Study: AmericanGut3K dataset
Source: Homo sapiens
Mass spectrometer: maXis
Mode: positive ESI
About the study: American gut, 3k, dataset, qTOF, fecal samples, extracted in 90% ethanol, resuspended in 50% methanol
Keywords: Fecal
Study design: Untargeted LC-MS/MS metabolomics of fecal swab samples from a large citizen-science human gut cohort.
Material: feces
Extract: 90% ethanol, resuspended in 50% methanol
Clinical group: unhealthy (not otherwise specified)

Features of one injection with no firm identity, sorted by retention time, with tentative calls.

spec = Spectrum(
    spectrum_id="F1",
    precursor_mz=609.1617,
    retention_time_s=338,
    data=[(163.0389,56,"C9H7O3+"),(193.0486,19,"C10H9O4+"),(207.0658,100),(237.0754,73,"C12H13O5+"),(238.0778,10),(373.0978,10),(385.0888,22,"C20H17O8+"),(399.1036,46,"C21H19O8+"),(400.1057,11),(429.1187,53,"C22H21O9+"),(430.1208,11),(577.1377,10),(591.1505,22,"C31H27O12+"),(592.1492,9)]
)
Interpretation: Likely formula C31H28O13 ([M+H]+, ion C31H29O13+).

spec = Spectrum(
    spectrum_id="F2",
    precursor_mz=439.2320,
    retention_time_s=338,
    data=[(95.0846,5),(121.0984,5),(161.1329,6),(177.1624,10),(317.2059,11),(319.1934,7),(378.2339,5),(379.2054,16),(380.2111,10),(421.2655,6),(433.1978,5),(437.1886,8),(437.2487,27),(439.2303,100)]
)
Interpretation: Tentative composition C21H36NaO8+. This scan alone may not settle the call.

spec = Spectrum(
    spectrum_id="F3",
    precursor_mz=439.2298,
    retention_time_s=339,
    data=[(107.0863,1),(121.1012,2,"C9H13+"),(177.1634,5,"C13H21+"),(183.1128,1),(259.1646,2,"C15H24NaO2+"),(317.2080,1),(319.1848,10,"C17H28NaO4+"),(377.2314,3),(379.2072,14,"C19H32NaO6+"),(380.2097,5),(423.3361,3),(437.1879,3),(437.2520,17),(439.2291,100,"C21H36NaO8+ precursor")]
)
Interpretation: Tentative composition C21H36NaO8+.

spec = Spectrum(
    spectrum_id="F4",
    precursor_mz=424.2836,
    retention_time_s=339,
    data=[(161.1292,5),(209.2475,5),(252.2677,42,"C17H34N+"),(253.2729,5),(270.2789,19,"C17H36NO+"),(294.0469,8),(381.2418,5),(385.1563,6),(401.1553,6),(406.2618,6),(407.2762,5),(410.1832,5),(422.2588,5),(424.2824,100,"C20H43NO6P+ precursor")]
)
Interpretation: Tentative composition C20H43NO6P+. This scan alone may not settle the call.

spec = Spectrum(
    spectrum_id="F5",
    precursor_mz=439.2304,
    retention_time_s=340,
    data=[(81.0680,2),(107.0838,2,"C8H11+"),(121.1016,4,"C9H13+"),(177.1636,4,"C13H21+"),(283.1768,1),(319.1877,10),(320.1921,1),(377.2285,2,"C20H34NaO5+"),(379.2122,13,"C21H31O6+"),(380.2107,4),(423.3339,2),(437.2134,3),(437.2479,13),(439.2299,100,"C21H36NaO8+ precursor")]
)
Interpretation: Likely formula C21H36O8 ([M+Na]+, ion C21H36NaO8+). Likely class: Carboxylic acids and derivatives.

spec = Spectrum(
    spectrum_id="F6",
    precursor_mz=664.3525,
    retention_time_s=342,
    data=[(119.0842,12,"C9H11+"),(145.0987,20),(157.0983,18),(171.1156,29,"C13H15+"),(227.1784,100,"C17H23+"),(287.1963,36),(347.2231,33,"C24H29NO+•"),(527.2812,15,"C27H43O10+"),(549.2697,16,"C29H41O10+"),(587.3092,64),(588.3127,23),(607.3154,14,"C28H49NO13+•"),(609.2915,23,"C27H47NO14+•"),(664.3552,22,"C31H54NO14+ precursor")]
)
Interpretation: Tentative composition C31H54NO14+. This ion alone may not settle the call.

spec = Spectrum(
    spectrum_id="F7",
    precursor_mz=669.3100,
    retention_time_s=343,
    data=[(131.0860,4,"C10H11+"),(133.0853,4,"C6H13O3+"),(227.1784,23,"C17H23+"),(228.1787,7),(359.2264,3),(429.2197,4,"C23H34NaO6+"),(489.2450,4,"C25H38NaO8+"),(549.2706,12,"C29H41O10+"),(550.2717,7),(607.3096,5,"C30H48NaO11+"),(609.2845,21,"C29H46NaO12+"),(610.2889,6),(667.3253,8),(669.3095,100,"C31H50NaO14+ precursor")]
)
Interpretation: Tentative composition C31H50NaO14+.

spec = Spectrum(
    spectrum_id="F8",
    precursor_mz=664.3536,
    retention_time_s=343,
    data=[(117.0675,11),(129.0674,11),(171.1176,13),(173.1327,11,"C13H17+"),(227.1792,100,"C17H23+"),(228.1810,14),(287.2009,40,"C19H27O2+"),(347.2203,18,"C21H31O4+"),(527.2875,11),(549.2643,9,"C29H41O10+"),(587.3071,64,"C29H47O12+"),(588.3027,20,"C28H46NO12+"),(609.2930,10,"C27H47NO14+•"),(664.3502,21,"C31H54NO14+ precursor")]
)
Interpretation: Tentative composition C31H54NO14+. This ion alone may not settle the call.

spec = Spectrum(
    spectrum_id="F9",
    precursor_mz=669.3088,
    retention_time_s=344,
    data=[(129.0688,3,"C10H9+"),(145.1010,5,"C11H13+"),(177.1098,3),(227.1790,17,"C17H23+"),(228.1831,5),(287.1998,2,"C19H27O2+"),(489.2501,3,"C20H41O13+"),(549.2641,8),(550.2704,2),(607.3182,3),(609.2889,16),(610.2922,4),(667.3233,10),(669.3099,100,"C31H50NaO14+ precursor")]
)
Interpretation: Tentative composition C31H50NaO14+.

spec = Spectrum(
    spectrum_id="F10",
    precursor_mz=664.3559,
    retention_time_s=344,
    data=[(95.0841,11,"C7H11+"),(129.0668,10),(133.0969,14),(143.0842,16,"C11H11+"),(157.1008,15,"C12H13+"),(171.1148,19,"C13H15+"),(185.1315,10,"C14H17+"),(227.1789,100,"C17H23+"),(228.1823,10),(287.2007,21,"C19H27O2+"),(347.2211,32,"C21H31O4+"),(587.3062,71,"C29H47O12+"),(588.3168,22,"C25H50NO14+"),(609.2866,9)]
)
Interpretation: Tentative composition C31H54NO14+. This ion alone may not settle the call.

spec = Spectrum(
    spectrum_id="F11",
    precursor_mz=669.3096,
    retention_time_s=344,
    data=[(117.0689,3,"C9H9+"),(133.0815,2),(177.1112,3,"C8H17O4+"),(227.1803,21),(228.1829,4),(341.2148,2,"C15H33O8+"),(429.2279,3,"C18H37O11+"),(489.2459,5,"C25H38NaO8+"),(549.2673,7),(608.3145,3,"C30H49NaO11+•"),(609.2881,20),(610.2921,7),(667.3370,17),(669.3091,100,"C31H50NaO14+ precursor")]
)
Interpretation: Tentative composition C31H50NaO14+.

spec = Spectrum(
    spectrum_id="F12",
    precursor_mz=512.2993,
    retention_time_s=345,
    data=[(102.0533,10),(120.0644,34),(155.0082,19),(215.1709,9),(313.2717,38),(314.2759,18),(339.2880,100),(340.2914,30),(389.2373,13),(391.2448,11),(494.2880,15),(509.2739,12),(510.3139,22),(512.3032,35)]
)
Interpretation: Losses from the precursor: H2O to 494.2880. Fragments with one fitting formula: 120.0644 C4H10NO3+, 102.0533 C4H8NO2+. No confident formula. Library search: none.

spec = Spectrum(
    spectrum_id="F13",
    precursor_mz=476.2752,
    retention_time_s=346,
    data=[(195.0060,6),(213.1622,5,"C16H21+"),(217.2155,4,"C13H29O2+"),(279.2293,5),(313.2724,22,"C19H37O3+"),(314.2732,8),(411.1231,5),(415.2186,17,"C19H37NaO6P+"),(416.2262,4),(431.1585,4),(433.2313,75,"C19H39NaO7P+"),(434.2341,24),(449.1622,6),(476.2759,100,"C21H44NNaO7P+ precursor")]
)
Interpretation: Probably LPE 16:0, C21H44NO7P, as [M+Na]+.

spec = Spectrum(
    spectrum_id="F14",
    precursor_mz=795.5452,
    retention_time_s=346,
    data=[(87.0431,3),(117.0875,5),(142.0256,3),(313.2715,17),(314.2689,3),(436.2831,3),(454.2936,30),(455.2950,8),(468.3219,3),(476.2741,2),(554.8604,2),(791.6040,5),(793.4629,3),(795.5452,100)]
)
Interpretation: Tentative composition C39H80NaO14+. This ion alone may not settle the call.

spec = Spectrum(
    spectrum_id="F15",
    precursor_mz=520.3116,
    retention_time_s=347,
    data=[(95.0862,19,"C7H11+"),(133.0992,22),(147.1162,31,"C11H15+"),(203.1800,100),(204.0853,32,"C8H14NO5+"),(263.1994,24,"C17H27O2+"),(323.2228,47,"C22H29NO+•"),(383.2411,58,"C21H35O6+"),(403.2469,28,"C24H35O5+"),(441.2949,30),(443.2625,58,"C23H39O8+"),(444.2707,27,"C23H40O8+•"),(463.2660,20),(465.2415,20)]
)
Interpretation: Tentative composition C25H46NO10+. This scan alone may not settle the call.

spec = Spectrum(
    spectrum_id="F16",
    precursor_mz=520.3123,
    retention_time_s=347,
    data=[(119.0828,17),(121.1006,26,"C9H13+"),(126.0548,16),(133.0855,20,"C6H13O3+"),(147.1162,31,"C11H15+"),(203.1786,80,"C15H23+"),(204.0844,46,"C8H14NO5+"),(261.2216,21,"C18H29O+"),(263.2004,31,"C17H27O2+"),(323.2215,42,"C19H31O4+"),(383.2440,37,"C24H33NO3+•"),(443.2660,100),(444.2654,28),(463.2653,21)]
)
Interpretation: Tentative composition C25H46NO10+. This scan alone may not settle the call.

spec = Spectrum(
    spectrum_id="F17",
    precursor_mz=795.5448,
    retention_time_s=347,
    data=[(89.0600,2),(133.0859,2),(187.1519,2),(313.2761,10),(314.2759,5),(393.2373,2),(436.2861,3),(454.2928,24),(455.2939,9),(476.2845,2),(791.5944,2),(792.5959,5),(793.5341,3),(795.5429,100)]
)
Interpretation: Tentative composition C39H80NaO14+. This ion alone may not settle the call.

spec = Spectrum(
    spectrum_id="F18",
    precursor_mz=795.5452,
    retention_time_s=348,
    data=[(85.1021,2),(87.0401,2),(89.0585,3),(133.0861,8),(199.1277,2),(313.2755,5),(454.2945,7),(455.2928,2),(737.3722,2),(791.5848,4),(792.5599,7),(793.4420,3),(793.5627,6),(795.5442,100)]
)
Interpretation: Tentative composition C39H80NaO14+. This ion alone may not settle the call.

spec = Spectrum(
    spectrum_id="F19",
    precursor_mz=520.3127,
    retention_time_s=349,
    data=[(95.0834,18),(109.0996,21,"C8H13+"),(119.0839,18,"C9H11+"),(147.1184,28),(203.1782,100,"C15H23+"),(204.1839,25),(263.2044,29),(323.2237,40,"C22H29NO+•"),(383.2402,43,"C21H35O6+"),(443.2621,92,"C23H39O8+"),(444.2627,19),(463.2770,18),(518.3194,20),(520.3202,29)]
)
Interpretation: Composition C25H46NO10+; not identified further. This scan alone may not settle the call.

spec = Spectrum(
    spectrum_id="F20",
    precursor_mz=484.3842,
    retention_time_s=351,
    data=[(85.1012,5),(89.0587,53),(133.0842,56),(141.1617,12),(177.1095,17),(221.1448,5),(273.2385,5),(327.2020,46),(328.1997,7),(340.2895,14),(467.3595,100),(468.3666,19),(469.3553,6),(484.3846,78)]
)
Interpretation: Tentative composition C24H54NO8+. This scan alone may not settle the call.

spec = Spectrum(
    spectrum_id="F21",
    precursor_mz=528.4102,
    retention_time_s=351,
    data=[(89.0587,67,"C4H9O2+"),(133.0856,39,"C6H13O3+"),(161.1333,12),(177.1116,35,"C8H17O4+"),(203.1783,15,"C15H23+"),(371.2261,35,"C16H35O9+"),(405.2233,18),(465.2430,22),(466.2487,15),(511.3849,78,"C26H55O9+"),(512.3927,20),(525.2653,100),(526.2705,61),(528.4092,91,"C26H58NO9+ precursor")]
)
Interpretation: Likely formula C26H54O9 ([M+NH4]+, ion C26H58NO9+). Likely class: Organooxygen compounds.
Structure candidates for C26H54O9 [M+NH4]+, most likely first: CCCCCCCCCCOCCOCCOCCOCCOCCOCCOCCOCCO (0.45) | CC(C)CCCCCCCOCCOCCOCCOCCOCCOCCOCCOCCO (0.05) | CCCCCC(CCC)COCCOCCOCCOCCOCCOCCOCCOCCO (0.04) | not listed (0.46)

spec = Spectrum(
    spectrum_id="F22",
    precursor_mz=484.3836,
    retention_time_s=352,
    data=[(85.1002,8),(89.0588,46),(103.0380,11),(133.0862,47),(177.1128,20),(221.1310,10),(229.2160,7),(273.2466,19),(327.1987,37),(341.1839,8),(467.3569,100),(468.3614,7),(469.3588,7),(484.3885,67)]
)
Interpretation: Losses from the precursor: NH3 to 467.3569. Fragments with one fitting formula: 103.0380 C4H7O3+, 89.0588 C4H9O2+, 85.1002 C6H13+. No confident formula. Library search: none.

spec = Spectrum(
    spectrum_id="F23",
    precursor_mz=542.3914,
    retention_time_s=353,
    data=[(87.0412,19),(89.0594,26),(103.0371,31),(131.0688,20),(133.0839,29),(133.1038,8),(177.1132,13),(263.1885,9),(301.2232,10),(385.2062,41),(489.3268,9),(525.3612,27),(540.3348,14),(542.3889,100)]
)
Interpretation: Tentative composition C26H56NO10+. This scan alone may not settle the call.

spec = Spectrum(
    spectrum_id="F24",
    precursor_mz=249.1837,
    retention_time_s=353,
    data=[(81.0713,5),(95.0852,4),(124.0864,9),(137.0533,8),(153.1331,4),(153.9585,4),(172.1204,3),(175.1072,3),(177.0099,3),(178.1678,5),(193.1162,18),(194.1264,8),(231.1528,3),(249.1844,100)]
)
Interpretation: Composition C16H25O2+; not identified further. This scan alone may not settle the call.

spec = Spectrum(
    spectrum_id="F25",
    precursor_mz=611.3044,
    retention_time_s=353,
    data=[(89.0592,6,"C4H9O2+"),(229.1965,11),(371.2169,5,"C21H32NaO4+"),(431.2367,12,"C23H36NaO6+"),(432.2438,5,"C23H37NaO6+•"),(491.2622,19),(492.2664,5),(549.2968,10,"C28H46NaO9+"),(551.2839,24),(552.2894,9),(608.3278,5),(608.3836,5),(609.3213,39),(611.3057,100,"C29H48NaO12+ precursor")]
)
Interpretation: Tentative composition C29H48NaO12+. This scan alone may not settle the call.

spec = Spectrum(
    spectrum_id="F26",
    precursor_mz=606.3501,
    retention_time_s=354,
    data=[(107.0858,27,"C8H11+"),(145.0977,32),(147.1163,34,"C11H15+"),(173.1306,31,"C13H17+"),(229.1927,64,"C17H25+"),(287.2400,27),(289.2201,33),(349.2404,31),(467.2968,30,"C26H43O7+"),(469.2797,45),(529.2963,80,"C27H45O10+"),(549.2971,47),(551.2800,32),(603.4105,100)]
)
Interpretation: Tentative composition C29H52NO12+. This scan alone may not settle the call.

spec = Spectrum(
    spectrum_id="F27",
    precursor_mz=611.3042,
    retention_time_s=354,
    data=[(87.0430,4,"C4H7O2+"),(145.0992,4),(229.1911,8),(371.2219,5),(429.2588,6),(431.2387,15,"C23H36NaO6+"),(491.2592,18),(492.2594,5),(549.3033,8,"C28H46NaO9+"),(551.2817,26),(552.2883,4),(608.3146,4),(609.3269,30),(611.3034,100,"C29H48NaO12+ precursor")]
)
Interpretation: Tentative composition C29H48NaO12+. This scan alone may not settle the call.

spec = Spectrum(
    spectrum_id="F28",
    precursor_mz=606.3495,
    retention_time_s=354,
    data=[(117.0683,18,"C9H9+"),(147.1149,23,"C11H15+"),(173.1327,28,"C13H17+"),(229.1946,71,"C17H25+"),(230.1965,23),(289.2173,37),(409.2602,26,"C26H35NO3+•"),(469.2853,53),(527.3251,19),(529.3029,69),(549.3066,20),(603.4070,100),(604.4109,23),(606.3490,24,"C29H52NO12+ precursor")]
)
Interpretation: Tentative composition C29H52NO12+. This scan alone may not settle the call.

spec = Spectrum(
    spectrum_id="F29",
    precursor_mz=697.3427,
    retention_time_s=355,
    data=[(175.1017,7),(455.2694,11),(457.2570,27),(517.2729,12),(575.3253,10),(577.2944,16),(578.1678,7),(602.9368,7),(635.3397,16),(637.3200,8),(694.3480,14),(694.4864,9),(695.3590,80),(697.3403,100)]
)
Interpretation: Tentative composition C33H54NaO14+. This scan alone may not settle the call.
